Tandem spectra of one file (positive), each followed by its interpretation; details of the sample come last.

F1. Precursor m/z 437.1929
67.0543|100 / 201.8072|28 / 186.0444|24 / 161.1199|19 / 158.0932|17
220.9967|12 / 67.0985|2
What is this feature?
Tentative composition C24H30NaO6+. This scan alone may not settle the call. Estimated probability 0.77. tR 848 s.
Peaks:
- 67.0543: C5H7+

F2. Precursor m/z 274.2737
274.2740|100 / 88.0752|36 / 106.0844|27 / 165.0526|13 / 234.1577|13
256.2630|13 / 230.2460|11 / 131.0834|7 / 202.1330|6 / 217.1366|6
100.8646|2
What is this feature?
[M+H]+ of C16H35NO2; a weak lead is Lauryldiethanolamine, CCCCCCCCCCCCN(CCO)CCO or something close to it. tR 840 s.

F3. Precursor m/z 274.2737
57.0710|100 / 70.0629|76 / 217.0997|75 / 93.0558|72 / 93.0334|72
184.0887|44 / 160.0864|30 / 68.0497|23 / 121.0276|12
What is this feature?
Tentative composition C16H36NO2+. tR 840 s.

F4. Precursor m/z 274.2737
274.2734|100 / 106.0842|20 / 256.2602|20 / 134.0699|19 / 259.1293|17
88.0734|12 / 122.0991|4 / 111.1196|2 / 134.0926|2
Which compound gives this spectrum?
Ion formula C16H36NO2+; adduct and structure open. tR 838 s.

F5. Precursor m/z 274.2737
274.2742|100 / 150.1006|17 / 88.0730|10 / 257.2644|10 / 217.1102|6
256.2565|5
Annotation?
Tentative composition C16H36NO2+. tR 839 s.

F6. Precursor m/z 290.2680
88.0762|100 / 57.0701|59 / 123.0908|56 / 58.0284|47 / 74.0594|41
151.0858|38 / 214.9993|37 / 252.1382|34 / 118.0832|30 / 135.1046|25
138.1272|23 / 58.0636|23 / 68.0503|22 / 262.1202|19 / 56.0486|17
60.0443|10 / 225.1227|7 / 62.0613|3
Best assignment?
Tentative composition C16H36NO3+. Estimated probability 0.53. tR 847 s.
Structure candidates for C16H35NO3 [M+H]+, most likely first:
- 2-[2-hydroxyethyl(3-nonoxypropyl)amino]ethanol, CCCCCCCCCOCCCN(CCO)CCO: 0.17
- other: 0.83
Peaks:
- 56.0486: C3H6N+
- 57.0701: C4H9+
- 58.0284: C2H4NO+
- 60.0443: C2H6NO+
- 68.0503: C4H6N+
- 74.0594: C3H8NO+
- 88.0762: C4H10NO+
- 138.1272: C9H16N+ loss of C7H20O3

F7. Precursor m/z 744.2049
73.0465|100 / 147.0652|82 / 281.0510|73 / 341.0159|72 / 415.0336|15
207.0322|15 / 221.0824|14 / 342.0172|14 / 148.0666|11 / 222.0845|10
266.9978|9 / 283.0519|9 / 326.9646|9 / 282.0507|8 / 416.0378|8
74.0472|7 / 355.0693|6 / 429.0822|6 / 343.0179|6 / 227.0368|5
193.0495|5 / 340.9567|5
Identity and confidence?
Reads as siloxane background ion. Estimated probability 0.95. tR 832 s.

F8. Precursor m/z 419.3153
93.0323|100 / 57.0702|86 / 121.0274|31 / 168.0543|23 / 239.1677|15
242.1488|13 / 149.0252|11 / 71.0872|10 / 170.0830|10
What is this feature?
Ion formula C26H43O4+; adduct and structure open. This scan alone may not settle the call. tR 829 s.

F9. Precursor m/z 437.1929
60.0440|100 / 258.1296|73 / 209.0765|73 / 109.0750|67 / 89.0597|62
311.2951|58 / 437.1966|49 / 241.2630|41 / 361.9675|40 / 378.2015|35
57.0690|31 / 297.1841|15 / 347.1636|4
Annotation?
Ion formula C24H30NaO6+; adduct and structure open. This scan alone may not settle the call. Much of the strong signal is not assigned to this ion. tR 845 s.

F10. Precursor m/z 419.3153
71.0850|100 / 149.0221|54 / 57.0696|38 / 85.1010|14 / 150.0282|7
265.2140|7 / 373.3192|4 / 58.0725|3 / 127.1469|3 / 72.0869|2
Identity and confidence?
Low-mass fragments fit 85.1010 C6H13+, 71.0850 C5H11+, 57.0696 C4H9+. Formula: undetermined. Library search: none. tR 830 s.

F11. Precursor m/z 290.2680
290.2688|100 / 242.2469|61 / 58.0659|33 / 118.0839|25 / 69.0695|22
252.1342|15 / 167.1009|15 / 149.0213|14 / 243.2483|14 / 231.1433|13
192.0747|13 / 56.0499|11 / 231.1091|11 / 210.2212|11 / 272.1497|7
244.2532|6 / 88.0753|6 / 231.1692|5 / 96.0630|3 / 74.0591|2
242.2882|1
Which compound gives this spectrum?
Likely formula C16H35NO3 ([M+H]+, ion C16H36NO3+). This scan alone may not settle the call. Estimated probability 0.85. tR 848 s.
Structure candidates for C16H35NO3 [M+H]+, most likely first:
- 2-[2-hydroxyethyl(3-nonoxypropyl)amino]ethanol, CCCCCCCCCOCCCN(CCO)CCO: 0.14
- 2-[decyl-[2-(2-hydroxyethoxy)ethyl]amino]ethanol, CCCCCCCCCCN(CCO)CCOCCO: 0.03
- other: 0.83
Peaks:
- 56.0499: C3H6N+
- 58.0659: C3H8N+
- 69.0695: C5H9+
- 88.0753: C4H10NO+
- 210.2212: C14H28N+ loss of C2H8O3
- 242.2469: C15H32NO+ loss of CH4O2
- 290.2688: C16H36NO3+ (precursor)

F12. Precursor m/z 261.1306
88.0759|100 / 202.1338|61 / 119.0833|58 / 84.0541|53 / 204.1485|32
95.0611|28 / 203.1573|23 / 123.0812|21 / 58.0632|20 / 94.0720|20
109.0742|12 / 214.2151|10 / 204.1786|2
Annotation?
Low-mass fragments fit 123.0812 C8H11O+, 88.0759 C4H10NO+. Formula: undetermined. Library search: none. tR 847 s.

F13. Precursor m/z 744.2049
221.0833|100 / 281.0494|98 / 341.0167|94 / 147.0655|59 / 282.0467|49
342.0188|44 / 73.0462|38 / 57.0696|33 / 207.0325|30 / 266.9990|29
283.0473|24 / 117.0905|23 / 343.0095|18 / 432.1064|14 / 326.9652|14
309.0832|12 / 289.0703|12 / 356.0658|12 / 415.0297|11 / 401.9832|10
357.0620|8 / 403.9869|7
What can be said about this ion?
Reads as siloxane background ion. Estimated probability 0.95. tR 844 s.

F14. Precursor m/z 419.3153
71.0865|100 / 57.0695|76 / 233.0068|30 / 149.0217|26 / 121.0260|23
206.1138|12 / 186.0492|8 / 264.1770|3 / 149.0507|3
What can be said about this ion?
Ion formula C26H43O4+; adduct and structure open. This scan alone may not settle the call. tR 831 s.

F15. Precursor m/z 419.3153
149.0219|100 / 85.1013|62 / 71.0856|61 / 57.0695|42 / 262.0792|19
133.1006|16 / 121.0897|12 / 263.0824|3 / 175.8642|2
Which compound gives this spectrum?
Low-mass fragments fit 133.1006 C10H13+, 85.1013 C6H13+, 71.0856 C5H11+, 57.0695 C4H9+. Formula: undetermined. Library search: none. tR 831 s.

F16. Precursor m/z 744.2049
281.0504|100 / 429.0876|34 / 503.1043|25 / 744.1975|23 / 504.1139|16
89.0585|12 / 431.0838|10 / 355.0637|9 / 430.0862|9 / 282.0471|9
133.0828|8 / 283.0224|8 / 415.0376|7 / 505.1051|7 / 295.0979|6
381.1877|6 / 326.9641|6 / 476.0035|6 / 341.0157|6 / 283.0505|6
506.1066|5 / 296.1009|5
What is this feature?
Reads as siloxane background ion. Estimated probability 0.95. tR 844 s.

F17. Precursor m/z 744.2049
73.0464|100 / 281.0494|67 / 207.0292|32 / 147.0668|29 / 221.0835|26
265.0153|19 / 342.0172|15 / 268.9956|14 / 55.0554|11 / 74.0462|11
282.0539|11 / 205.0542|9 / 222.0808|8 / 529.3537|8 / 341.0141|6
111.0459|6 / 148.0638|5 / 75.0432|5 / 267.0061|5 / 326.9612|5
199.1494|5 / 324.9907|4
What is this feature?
Reads as siloxane background ion. Estimated probability 0.95. tR 845 s.

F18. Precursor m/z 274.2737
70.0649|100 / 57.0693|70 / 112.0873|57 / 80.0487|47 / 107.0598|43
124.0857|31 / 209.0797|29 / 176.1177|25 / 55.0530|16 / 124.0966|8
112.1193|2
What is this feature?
[M+H]+ of C16H35NO2; a weak lead is Lauryldiethanolamine, CCCCCCCCCCCCN(CCO)CCO or something close to it. Class: Fatty Acyls. Estimated probability 0.53. tR 838 s.
Structure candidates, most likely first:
- Lauryldiethanolamine, CCCCCCCCCCCCN(CCO)CCO as [M+H]+: 0.53
- Ethyl myristate, CCCCCCCCCCCCCC(=O)OCC as [M+NH4]+: 0.08
- other: 0.39
Peaks:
- 57.0693: C4H9+
- 70.0649: C4H8N+

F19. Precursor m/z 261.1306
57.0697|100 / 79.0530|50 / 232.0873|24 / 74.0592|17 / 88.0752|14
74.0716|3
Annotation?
Low-mass fragments fit 88.0752 C4H10NO+, 74.0592 C3H8NO+, 57.0697 C4H9+. Formula: undetermined. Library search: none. tR 844 s.

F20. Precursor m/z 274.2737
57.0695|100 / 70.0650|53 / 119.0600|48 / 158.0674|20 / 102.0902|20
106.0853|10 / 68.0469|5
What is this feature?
[M+H]+ of C16H35NO2; a weak lead is Lauryldiethanolamine, CCCCCCCCCCCCN(CCO)CCO or something close to it. Class: Fatty Acyls. Estimated probability 0.61. tR 841 s.
Structure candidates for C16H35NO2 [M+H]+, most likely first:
- Lauryldiethanolamine, CCCCCCCCCCCCN(CCO)CCO: 0.61
- other: 0.39
Peaks:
- 57.0695: C4H9+
- 70.0650: C4H8N+
- 106.0853: C4H12NO2+ loss of C12H24

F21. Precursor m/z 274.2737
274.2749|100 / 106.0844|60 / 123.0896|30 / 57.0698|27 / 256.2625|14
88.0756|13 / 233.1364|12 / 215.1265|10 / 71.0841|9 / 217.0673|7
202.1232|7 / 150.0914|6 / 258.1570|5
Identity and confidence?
Likely formula C16H35NO2 ([M+H]+, ion C16H36NO2+). tR 841 s.

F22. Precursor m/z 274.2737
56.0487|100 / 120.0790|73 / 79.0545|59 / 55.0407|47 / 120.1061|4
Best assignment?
Tentative composition C16H36NO2+. Estimated probability 0.64. tR 840 s.
Structure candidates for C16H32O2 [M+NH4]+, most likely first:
- Butyl laurate, CCCCCCCCCCCC(=O)OCCCC: 0.30
- other: 0.70
Peaks:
- 56.0487: C3H6N+
- 79.0545: C6H7+ loss of C10H29NO2

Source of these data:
Instrument: 6545 Q-TOF LC/MS
Method: Agilent 6545 Q-TOF LC/MS
Run type: blank
Study: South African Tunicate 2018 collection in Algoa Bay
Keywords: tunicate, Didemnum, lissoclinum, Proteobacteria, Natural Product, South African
